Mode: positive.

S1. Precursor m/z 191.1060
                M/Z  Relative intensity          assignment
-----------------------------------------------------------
            91.0517                  14
            91.0690                   4
           107.0498                  10
           115.0494                   3
           117.0686                  61 C9H9+ (C3H6O2 lost)
           118.0758                  26
           118.0976                   3
           119.0835                  10
           130.0741                   4
           145.1005                  61 C11H13+ (CH2O2 lost)
           146.1024                  10
           163.0755                  34 C10H11O2+ (C2H4 lost)
           164.0795                  10
           191.1058                 100 C12H15O2+ (precursor)
Call: The ion is C12H15O2+. This scan alone may not settle the call. It comes off at 173 s.

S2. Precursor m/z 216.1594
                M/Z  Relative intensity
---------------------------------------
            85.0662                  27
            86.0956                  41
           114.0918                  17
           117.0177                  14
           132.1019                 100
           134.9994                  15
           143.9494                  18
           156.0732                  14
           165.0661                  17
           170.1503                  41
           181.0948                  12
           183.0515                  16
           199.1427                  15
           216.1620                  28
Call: Ion C11H22NO3+, likely [M+H]+ of C11H21NO3; structure open. It comes off at 178 s.

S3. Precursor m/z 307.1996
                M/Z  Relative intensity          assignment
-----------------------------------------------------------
            81.0702                   4             C6H9+
            83.0873                  16
            94.0642                   4            C6H8N+
           109.0894                   5
           122.0965                  60 C8H12N+ (C9H15NO3 lost)
           123.0996                   5
           126.0877                   7
           164.1058                  15 C10H14NO+ (C7H13NO2 lost)
           180.1114                   4
           182.1168                 100 C10H16NO2+ (C7H11NO lost)
           183.1196                  13
           247.1829                  19
           248.1792                   6
           307.2017                  24 C17H27N2O3+ (precursor)
Call: Tentative composition C17H27N2O3+. It comes off at 179 s.

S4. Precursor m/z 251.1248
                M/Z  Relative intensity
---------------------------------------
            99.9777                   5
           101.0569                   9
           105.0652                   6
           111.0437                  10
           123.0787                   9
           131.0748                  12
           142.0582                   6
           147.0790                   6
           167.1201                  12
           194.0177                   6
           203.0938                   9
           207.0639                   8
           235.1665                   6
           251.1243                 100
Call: The ion is C12H20NaO4+. This ion alone may not settle the call. It comes off at 180 s.

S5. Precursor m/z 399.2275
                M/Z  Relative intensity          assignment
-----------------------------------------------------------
           107.0490                  44            C7H7O+
           108.0779                  20
           143.0888                  12
           150.0885                  21
           168.1015                 100         C9H14NO2+
           169.1085                  28
           272.1405                  14        C17H20O3+•
           274.1432                  38 C16H20NO3+ (C7H11NO lost)
           275.1271                  14 C16H19O4+ (C7H12N2 lost)
           275.1726                  22
           283.0787                  15
           283.2017                  13 C15H27N2O3+ (C8H4O lost)
           293.1887                  56 C21H25O+ (C2H6N2O3 lost)
           294.1811                  28        C17H26O4+•
Call: Tentative composition C23H31N2O4+. It comes off at 184 s.

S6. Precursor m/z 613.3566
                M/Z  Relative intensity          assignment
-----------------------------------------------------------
           106.0638                   9            C7H8N+
           136.0729                   7
           140.0696                   8         C7H10NO2+
           166.0830                   8
           180.1014                 100        C10H14NO2+
           181.1050                  15
           207.0739                   8
           305.1795                  13       C12H25N4O5+
           340.1947                   7
           343.1690                   8
           360.1855                   7
           386.1473                   7
           447.2198                   7 C22H31N4O6+ (C11H18O lost)
           542.2613                   8
Call: Tentative composition C33H49N4O7+. This scan alone may not settle the call. It comes off at 187 s.

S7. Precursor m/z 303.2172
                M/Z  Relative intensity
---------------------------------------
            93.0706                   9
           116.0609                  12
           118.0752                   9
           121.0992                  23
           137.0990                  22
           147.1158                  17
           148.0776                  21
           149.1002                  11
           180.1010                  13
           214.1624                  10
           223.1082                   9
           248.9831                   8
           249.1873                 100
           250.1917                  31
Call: Tentative composition C16H31O5+. This scan alone may not settle the call. It comes off at 189 s.

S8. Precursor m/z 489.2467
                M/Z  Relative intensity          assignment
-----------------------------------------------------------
            95.0865                   4
           121.1014                   5            C9H13+
           143.0813                   6
           164.1169                   4
           177.1615                   7
           179.0876                   7
           182.0626                   4
           245.1178                   6         C15H17O3+
           329.1725                  16
           373.1621                  35 C19H26NaO6+ (C6H12O2 lost)
           374.1756                  10
           389.1260                   5
           478.9023                   4
           489.2460                 100 C25H38NaO8+ (precursor)
Call: Tentative composition C25H38NaO8+. This scan alone may not settle the call. It comes off at 192 s.

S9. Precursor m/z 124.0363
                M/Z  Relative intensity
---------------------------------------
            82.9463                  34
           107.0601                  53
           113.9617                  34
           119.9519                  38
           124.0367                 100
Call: Reads as inorganic or metal-containing ion. This scan alone may not settle the call. It comes off at 436 s.

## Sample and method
Source: Homo sapiens
Mass spectrometer: maXis
Study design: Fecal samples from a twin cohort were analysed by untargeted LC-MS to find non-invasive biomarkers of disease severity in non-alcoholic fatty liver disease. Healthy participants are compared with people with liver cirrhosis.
Sample: clinical group: healthy; extract: methanol-water (1:1); material: feces; method: reverse phase C18, ESI positive, maXis II
Title: twin study
Tags: fecal, NAFLD, twins
